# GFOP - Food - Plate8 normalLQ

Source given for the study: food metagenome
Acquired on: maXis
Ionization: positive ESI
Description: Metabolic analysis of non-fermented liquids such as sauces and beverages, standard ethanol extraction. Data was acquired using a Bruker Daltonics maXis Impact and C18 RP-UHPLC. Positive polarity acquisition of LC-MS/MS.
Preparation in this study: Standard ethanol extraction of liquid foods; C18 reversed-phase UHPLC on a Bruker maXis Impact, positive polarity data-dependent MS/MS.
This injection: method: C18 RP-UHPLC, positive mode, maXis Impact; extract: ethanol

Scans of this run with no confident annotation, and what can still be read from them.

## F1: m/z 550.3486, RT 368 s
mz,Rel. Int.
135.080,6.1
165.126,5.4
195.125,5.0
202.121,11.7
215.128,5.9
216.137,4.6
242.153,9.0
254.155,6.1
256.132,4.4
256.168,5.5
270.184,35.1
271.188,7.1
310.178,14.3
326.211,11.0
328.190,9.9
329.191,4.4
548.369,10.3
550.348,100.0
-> Formula candidates: C29H48N3O7+, score 0.10.

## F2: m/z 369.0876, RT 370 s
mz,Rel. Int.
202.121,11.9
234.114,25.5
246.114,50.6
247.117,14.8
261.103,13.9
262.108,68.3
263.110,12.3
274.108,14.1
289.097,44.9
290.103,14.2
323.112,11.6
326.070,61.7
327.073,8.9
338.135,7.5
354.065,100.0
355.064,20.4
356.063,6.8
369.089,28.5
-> Likely iron adduct ion: FeC18H21N2O3+.

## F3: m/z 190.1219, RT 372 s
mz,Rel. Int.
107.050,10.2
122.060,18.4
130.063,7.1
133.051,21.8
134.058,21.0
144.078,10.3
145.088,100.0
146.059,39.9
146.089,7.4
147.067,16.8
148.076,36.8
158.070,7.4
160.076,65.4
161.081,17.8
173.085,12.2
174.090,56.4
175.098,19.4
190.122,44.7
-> Precursor loses C3H6 to 148.076, C4H8 to 134.058, C5H8 to 122.060.

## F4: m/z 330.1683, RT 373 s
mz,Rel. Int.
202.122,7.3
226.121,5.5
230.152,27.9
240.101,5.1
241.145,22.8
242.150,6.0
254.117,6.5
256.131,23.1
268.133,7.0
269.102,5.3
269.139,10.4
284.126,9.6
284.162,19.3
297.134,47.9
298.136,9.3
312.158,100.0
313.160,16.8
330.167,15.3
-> Precursor loses H2O to 312.158, CH2O2 to 284.162. Formula candidates: C14H24N3O6+, score 0.27; C17H25NNaO4+, score 0.11.

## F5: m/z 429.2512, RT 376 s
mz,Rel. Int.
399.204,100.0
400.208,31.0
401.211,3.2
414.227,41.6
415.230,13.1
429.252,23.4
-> Formula candidates: C22H37O8+, score 0.17.

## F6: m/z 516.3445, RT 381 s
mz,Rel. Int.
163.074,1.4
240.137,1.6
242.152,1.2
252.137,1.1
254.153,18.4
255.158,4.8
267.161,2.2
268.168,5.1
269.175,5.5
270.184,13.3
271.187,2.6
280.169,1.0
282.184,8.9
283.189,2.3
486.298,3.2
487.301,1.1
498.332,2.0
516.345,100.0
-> Precursor loses H2O to 498.332. Formula candidates: C29H46N3O5+, score 0.18.

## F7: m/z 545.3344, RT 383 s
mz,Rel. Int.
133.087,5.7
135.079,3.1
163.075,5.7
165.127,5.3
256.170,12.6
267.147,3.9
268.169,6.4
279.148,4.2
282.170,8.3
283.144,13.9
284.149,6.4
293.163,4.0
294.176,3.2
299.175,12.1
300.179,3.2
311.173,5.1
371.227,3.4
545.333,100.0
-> Formula candidates: C29H45N4O6+, score 0.20.

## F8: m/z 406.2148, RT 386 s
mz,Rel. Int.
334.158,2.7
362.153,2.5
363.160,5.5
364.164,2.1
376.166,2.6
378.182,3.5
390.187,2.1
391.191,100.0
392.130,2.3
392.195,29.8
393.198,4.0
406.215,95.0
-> Formula candidates: C24H28N3O3+, score 0.24.

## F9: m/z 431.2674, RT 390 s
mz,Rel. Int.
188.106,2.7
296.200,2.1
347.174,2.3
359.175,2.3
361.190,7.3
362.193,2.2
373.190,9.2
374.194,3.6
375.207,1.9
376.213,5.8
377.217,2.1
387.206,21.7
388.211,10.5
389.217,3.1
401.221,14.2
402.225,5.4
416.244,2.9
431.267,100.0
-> Formula candidates: C22H39O8+, score 0.09.

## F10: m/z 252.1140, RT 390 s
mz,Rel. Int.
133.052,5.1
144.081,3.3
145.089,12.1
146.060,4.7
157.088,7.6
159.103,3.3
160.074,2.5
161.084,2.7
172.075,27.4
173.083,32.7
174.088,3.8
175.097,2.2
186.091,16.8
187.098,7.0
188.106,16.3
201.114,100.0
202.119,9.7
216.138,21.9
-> Likely formula C14H18ClNO ([M+H]+, ion C14H19ClNO+).

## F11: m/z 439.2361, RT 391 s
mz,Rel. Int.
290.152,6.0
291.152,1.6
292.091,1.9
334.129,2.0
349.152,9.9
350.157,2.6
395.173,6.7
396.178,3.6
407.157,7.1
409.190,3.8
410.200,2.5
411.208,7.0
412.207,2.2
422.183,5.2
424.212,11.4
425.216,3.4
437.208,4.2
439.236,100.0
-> Likely formula C29H30N2O2 ([M+H]+, ion C29H31N2O2+).

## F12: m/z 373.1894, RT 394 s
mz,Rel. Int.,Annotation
315.148,17.6,C21H19N2O+ (loss of C3H6O)
316.151,4.3,
325.132,2.3,
326.140,2.5,
343.143,100.0,C22H19N2O2+ (loss of C2H6)
344.146,21.0,
345.150,2.4,
358.165,3.4,
373.189,2.4,precursor
-> Best ion formula, uncertain: C24H25N2O2+.

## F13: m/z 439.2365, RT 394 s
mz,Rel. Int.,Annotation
290.152,1.2,C20H20NO+
371.175,0.7,C24H23N2O2+ (loss of C5H8)
382.166,1.0,
382.198,0.7,
383.174,1.1,C25H23N2O2+ (loss of C4H8)
383.206,0.7,
395.175,4.1,C26H23N2O2+ (loss of C3H8)
396.181,3.0,
397.187,0.8,
409.190,2.6,C27H25N2O2+ (loss of C2H6)
410.196,3.8,
411.205,6.4,C27H27N2O2+ (loss of C2H4)
412.209,2.2,
423.207,1.4,C28H27N2O2+ (loss of CH4)
424.213,15.0,
425.216,4.8,
426.221,0.7,
439.237,100.0,precursor
-> Likely formula C29H30N2O2 ([M+H]+, ion C29H31N2O2+).
Possible structures for C29H30N2O2 [M+H]+ (probability): CN1c2cc3c(cc2N=C(c2ccc(C(=O)O)cc2)c2ccccc21)C(C)(C)CCC3(C)C 10%; none of these 90%

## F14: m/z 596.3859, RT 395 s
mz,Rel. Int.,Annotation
89.061,15.0,
133.086,40.1,
177.111,13.4,
209.142,100.0,
231.155,41.5,
275.180,11.3,C21H23+
319.239,16.8,
345.253,14.7,
347.233,26.4,
361.217,11.5,
373.249,32.3,
383.227,10.7,C17H35O9+
391.260,52.6,
392.266,10.2,
393.208,11.7,
405.240,10.9,
417.276,21.2,
437.235,12.7,
-> Best ion formula, uncertain: C32H54NO9+. This spectrum alone may not be enough to confirm it.
Possible structures for C32H53NO9 [M+H]+ (probability): CC(=O)NC1C(OC2CC3C4CCC(C(C)CCC(=O)O)C4(C)CCC3C3(C)CCC(O)CC23)OC(CO)C(O)C1O 6%; CC(=O)NC1C(OC2CCC3(C)C(C2)CC(O)C2C3CCC3(C)C(C(C)CCC(=O)O)CCC23)OC(CO)C(O)C1O 4%; CC(=O)NC1C(OC2CC3CC(O)CCC3(C)C3CCC4(C)C(C(C)CCC(=O)O)CCC4C23)OC(CO)C(O)C1O 3%; CC(=O)NC1C(OC2CCC3(C)C(CCC4C3CC(O)C3(C)C(C(C)CCC(=O)O)CCC43)C2)OC(CO)C(O)C1O 3%; none of these 84%

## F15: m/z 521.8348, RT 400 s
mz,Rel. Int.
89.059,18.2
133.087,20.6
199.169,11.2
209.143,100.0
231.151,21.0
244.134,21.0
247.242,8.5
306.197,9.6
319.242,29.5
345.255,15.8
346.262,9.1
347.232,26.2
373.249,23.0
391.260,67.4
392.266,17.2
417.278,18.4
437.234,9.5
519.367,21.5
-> Fragments with one fitting formula: 89.059 C4H9O2+.

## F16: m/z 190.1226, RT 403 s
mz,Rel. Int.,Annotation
122.059,26.8,
130.067,8.4,
133.051,28.9,
134.059,31.9,C8H8NO+ (loss of C4H8)
144.081,15.5,C10H10N+ (loss of C2H6O)
145.090,91.1,
146.059,42.1,C9H8NO+ (loss of C3H8)
146.094,14.6,
147.068,25.8,
148.075,50.8,C9H10NO+ (loss of C3H6)
160.076,100.0,C10H10NO+ (loss of C2H6)
161.080,16.2,
162.092,7.6,C10H12NO+ (loss of C2H4)
173.084,23.0,
174.091,66.9,C11H12NO+ (loss of CH4)
175.100,12.8,
188.107,10.2,
190.123,46.2,precursor
-> Likely formula C12H15NO ([M+H]+, ion C12H16NO+).
Possible structures for C12H15NO [M+H]+ (probability): 2,2,4-trimethyl-1H-quinolin-6-ol, CC1=CC(C)(C)Nc2ccc(O)cc21 17%; 2,2,4-trimethyl-1H-quinolin-7-ol, CC1=CC(C)(C)Nc2cc(O)ccc21 7%; none of these 76%

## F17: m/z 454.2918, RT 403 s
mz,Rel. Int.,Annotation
282.279,100.0,C18H36NO+
283.283,26.9,
439.170,3.2,
442.259,5.9,
-> Tentatively the lipid LPE 16:0 (C21H44NO7P, [M+H]+). This scan alone may not settle the call.

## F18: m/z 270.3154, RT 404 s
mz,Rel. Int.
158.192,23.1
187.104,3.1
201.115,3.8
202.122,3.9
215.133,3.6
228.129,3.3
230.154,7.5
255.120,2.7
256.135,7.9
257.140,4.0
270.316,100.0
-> Best ion formula, uncertain: C18H40N+.

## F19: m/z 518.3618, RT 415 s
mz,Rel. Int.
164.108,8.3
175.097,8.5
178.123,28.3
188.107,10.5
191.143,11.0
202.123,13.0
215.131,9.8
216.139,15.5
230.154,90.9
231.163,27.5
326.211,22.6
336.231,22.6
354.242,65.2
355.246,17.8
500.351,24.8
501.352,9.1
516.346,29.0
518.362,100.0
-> Precursor loses H2O to 500.351. Formula candidates: C27H53NO6P+, score 0.53; C34H48NO3+, score 0.39. If right, neutral C27H52NO6P, [M+H]+. If C27H53NO6P+: peaks explained: 500.351 C27H51NO5P+, 354.242 C16H37NO5P+, 336.231 C16H35NO4P+, 326.211 C14H33NO5P+, 230.154 C15H20NO+, 216.139 C14H18NO+, 202.123 C13H16NO+, 191.143 C13H19O+, 188.107 C12H14NO+, 178.123 C11H16NO+, 164.108 C10H14NO+.

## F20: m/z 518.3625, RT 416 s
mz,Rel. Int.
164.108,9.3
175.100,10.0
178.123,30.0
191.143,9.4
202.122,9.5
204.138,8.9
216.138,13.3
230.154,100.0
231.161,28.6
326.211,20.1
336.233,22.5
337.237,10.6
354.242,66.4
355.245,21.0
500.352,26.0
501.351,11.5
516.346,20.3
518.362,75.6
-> Precursor loses H2O to 500.352. Formula candidates: C34H48NO3+, score 0.78; C29H48N3O5+, score 0.20. If C34H48NO3+: main product ions: 500.352 C34H46NO2+, 354.242 C23H32NO2+, 336.233 C23H30NO+, 326.211 C21H28NO2+, 230.154 C15H20NO+, 216.138 C14H18NO+, 204.138 C13H18NO+, 202.122 C13H16NO+, 191.143 C13H19O+, 178.123 C11H16NO+, 164.108 C10H14NO+.

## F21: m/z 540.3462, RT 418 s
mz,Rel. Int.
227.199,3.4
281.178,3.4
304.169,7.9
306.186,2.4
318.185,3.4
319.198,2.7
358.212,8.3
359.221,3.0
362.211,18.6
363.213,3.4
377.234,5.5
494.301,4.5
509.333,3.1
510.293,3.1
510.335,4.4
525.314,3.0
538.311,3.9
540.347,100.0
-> Precursor loses CH2O to 510.335.

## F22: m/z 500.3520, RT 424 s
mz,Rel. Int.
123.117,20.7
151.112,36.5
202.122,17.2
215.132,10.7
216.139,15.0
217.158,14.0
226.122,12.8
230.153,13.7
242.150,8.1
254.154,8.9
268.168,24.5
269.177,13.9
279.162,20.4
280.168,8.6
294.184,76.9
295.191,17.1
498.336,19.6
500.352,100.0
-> Fragments with one fitting formula: 123.117 C9H15+. Formula candidates: C27H51NO5P+, score 0.42.

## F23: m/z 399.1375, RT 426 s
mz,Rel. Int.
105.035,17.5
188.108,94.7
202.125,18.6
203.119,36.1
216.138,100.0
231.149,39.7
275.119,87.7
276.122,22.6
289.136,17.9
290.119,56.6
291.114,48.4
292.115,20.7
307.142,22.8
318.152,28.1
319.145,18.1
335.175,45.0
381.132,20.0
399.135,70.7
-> Formula candidates: C21H23N2O4S+, score 0.29.

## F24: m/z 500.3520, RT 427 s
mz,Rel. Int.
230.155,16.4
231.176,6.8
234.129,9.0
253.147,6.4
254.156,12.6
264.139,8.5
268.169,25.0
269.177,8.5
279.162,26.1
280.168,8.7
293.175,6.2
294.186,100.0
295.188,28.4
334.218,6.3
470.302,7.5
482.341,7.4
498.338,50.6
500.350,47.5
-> Formula candidates: C29H46N3O4+, score 0.10.

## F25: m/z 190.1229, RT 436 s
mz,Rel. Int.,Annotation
122.060,11.7,C7H8NO+ (loss of C5H8)
130.064,9.6,C9H8N+ (loss of C3H8O)
133.053,22.2,
134.060,36.5,C8H8NO+ (loss of C4H8)
144.056,10.2,
144.080,12.2,C10H10N+ (loss of C2H6O)
145.088,83.6,
146.061,52.7,C9H8NO+ (loss of C3H8)
146.096,14.2,C10H12N+ (loss of C2H4O)
147.069,22.8,
148.076,43.3,C9H10NO+ (loss of C3H6)
160.076,100.0,C10H10NO+ (loss of C2H6)
161.082,34.4,
173.085,12.5,
174.091,56.2,C11H12NO+ (loss of CH4)
175.098,11.4,
188.111,7.6,
190.124,52.0,precursor
-> Likely formula C12H15NO ([M+H]+, ion C12H16NO+).
Possible structures for C12H15NO [M+H]+ (probability): 2,2,4-trimethyl-1H-quinolin-6-ol, CC1=CC(C)(C)Nc2ccc(O)cc21 17%; 2,2,4-trimethyl-1H-quinolin-7-ol, CC1=CC(C)(C)Nc2cc(O)ccc21 7%; none of these 76%
